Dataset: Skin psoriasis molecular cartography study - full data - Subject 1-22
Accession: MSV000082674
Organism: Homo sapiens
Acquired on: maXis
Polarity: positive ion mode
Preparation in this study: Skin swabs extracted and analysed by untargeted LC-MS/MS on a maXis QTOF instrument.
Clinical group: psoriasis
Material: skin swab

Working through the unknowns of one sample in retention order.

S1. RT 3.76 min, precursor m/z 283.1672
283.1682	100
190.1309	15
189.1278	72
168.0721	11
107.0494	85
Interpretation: Ion formula probably C19H23O2+. A better scan would help confirm this. (p = 0.72)

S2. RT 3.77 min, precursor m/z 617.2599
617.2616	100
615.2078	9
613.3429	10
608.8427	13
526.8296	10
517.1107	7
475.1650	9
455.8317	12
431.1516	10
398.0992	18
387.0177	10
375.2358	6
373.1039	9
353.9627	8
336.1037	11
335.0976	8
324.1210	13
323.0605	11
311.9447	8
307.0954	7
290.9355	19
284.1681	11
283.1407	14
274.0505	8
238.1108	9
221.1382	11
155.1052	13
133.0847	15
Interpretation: Ion formula probably C30H42NaO12+. A better scan would help confirm this.

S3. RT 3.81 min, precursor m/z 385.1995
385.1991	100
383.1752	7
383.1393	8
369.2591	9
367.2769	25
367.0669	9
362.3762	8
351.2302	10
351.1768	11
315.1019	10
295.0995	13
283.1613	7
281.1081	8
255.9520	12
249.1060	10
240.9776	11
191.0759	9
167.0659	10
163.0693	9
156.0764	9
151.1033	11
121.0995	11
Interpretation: Ion formula probably C21H30NaO5+. Another ion of the same compound would help confirm this. Much of the strong signal is not assigned to this ion.
